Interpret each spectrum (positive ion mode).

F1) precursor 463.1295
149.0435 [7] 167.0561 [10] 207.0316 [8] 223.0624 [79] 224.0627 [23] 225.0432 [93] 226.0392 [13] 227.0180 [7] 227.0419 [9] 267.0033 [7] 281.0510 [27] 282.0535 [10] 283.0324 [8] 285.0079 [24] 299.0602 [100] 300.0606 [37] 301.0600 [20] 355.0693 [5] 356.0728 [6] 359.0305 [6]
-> No formula scored well. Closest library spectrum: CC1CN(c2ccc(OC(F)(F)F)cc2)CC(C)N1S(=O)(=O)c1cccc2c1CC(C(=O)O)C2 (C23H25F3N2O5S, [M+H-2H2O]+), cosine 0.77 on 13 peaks; too weak to name it. Observed at 495 s.

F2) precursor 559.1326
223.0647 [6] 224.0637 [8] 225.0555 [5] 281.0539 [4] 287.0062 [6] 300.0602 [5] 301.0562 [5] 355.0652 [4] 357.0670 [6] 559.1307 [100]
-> Reads as siloxane background ion. A better scan would help confirm this. Observed at 536 s.

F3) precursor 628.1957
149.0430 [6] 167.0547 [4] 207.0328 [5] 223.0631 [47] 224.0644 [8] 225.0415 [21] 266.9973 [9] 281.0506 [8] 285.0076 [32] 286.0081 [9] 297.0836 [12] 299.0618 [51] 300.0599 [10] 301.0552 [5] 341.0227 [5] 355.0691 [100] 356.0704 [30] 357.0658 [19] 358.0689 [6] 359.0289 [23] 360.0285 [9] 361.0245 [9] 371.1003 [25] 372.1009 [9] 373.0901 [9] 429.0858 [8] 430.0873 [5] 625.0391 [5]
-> Reads as siloxane background ion. Observed at 570 s.

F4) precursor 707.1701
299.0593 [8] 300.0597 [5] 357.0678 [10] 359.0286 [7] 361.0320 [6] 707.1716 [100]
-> Reads as siloxane background ion. A better scan would help confirm this. Observed at 600 s.

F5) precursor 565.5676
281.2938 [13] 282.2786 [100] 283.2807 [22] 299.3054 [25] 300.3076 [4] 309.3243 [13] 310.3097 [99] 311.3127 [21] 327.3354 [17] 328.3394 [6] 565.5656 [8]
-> [M+H]+ of C36H72N2O2; probably N-[2-(hexadecanoylamino)ethyl]octadecanamide, CCCCCCCCCCCCCCCCCC(=O)NCCNC(=O)CCCCCCCCCCCCCCC or a near isomer. Observed at 612 s.
Chance of each structure for C36H72N2O2 [M+H]+: N-[2-(hexadecanoylamino)ethyl]octadecanamide, CCCCCCCCCCCCCCCCCC(=O)NCCNC(=O)CCCCCCCCCCCCCCC, p=0.73; none of these, p=0.27
Peak assignments: m/z 281.2938 C18H37N2+; m/z 282.2786 C18H36NO+; m/z 299.3054 C18H39N2O+; m/z 309.3243 C20H41N2+; m/z 310.3097 C20H40NO+; m/z 327.3354 C20H43N2O+; m/z 565.5656 C36H73N2O2+ (precursor)

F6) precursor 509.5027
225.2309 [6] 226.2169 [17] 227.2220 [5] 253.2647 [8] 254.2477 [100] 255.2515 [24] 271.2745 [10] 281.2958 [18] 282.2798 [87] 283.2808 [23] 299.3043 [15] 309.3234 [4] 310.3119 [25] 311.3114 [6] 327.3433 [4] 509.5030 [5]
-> [M+H]+ of C32H64N2O2; a weak lead is N-[2-(tetradecanoylamino)ethyl]hexadecanamide, CCCCCCCCCCCCCCCC(=O)NCCNC(=O)CCCCCCCCCCCCC or something close to it. Class: Fatty Acyls. Observed at 671 s.
Chance of each structure for C32H64N2O2 [M+H]+: N-[2-(tetradecanoylamino)ethyl]hexadecanamide, CCCCCCCCCCCCCCCC(=O)NCCNC(=O)CCCCCCCCCCCCC, p=0.50; none of these, p=0.50
Peak assignments: m/z 225.2309 C14H29N2+; m/z 226.2169 C14H28NO+; m/z 253.2647 C16H33N2+; m/z 254.2477 C16H32NO+; m/z 271.2745 C16H35N2O+; m/z 281.2958 C18H37N2+; m/z 282.2798 C18H36NO+; m/z 299.3043 C18H39N2O+; m/z 310.3119 C20H40NO+; m/z 509.5030 C32H65N2O2+ (precursor)

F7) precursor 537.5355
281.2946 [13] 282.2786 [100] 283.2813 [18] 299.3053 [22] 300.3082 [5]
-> [M+H]+ of C34H68N2O2; a weak lead is N-[2-(hexadecanoylamino)ethyl]hexadecanamide, CCCCCCCCCCCCCCCC(=O)NCCNC(=O)CCCCCCCCCCCCCCC or something close to it. Class: Fatty Acyls. Observed at 720 s.
Chance of each structure for C34H68N2O2 [M+H]+: N-[2-(hexadecanoylamino)ethyl]hexadecanamide, CCCCCCCCCCCCCCCC(=O)NCCNC(=O)CCCCCCCCCCCCCCC, p=0.68; none of these, p=0.32
Peak assignments: m/z 281.2946 C18H37N2+; m/z 282.2786 C18H36NO+; m/z 299.3053 C18H39N2O+

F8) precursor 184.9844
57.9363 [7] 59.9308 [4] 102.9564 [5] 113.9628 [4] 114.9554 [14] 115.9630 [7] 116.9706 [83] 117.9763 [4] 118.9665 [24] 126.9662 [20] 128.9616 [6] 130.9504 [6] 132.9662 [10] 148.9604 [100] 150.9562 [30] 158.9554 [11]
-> Reads as inorganic or metal-containing ion. Observed at 793 s.

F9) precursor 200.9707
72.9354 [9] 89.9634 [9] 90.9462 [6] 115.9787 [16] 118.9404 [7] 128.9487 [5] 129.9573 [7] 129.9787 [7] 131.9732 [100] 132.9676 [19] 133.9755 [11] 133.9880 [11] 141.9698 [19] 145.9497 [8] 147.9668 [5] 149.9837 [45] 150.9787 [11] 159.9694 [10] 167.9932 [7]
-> Reads as inorganic or metal-containing ion. Observed at 806 s.

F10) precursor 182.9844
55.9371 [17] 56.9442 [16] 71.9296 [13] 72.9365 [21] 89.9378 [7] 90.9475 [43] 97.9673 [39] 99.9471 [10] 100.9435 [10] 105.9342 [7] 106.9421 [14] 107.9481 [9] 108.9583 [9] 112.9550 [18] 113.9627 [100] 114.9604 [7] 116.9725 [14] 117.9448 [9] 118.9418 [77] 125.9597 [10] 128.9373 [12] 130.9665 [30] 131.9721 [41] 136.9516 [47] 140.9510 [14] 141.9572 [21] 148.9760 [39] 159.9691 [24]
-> Reads as inorganic or metal-containing ion. Observed at 809 s.

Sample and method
Instrument: maXis
Sample: method: C18 reverse phase, positive ESI, maXis Impact HD; run type: blank
Data set: GFOP - Food - Italy - Italy plate2
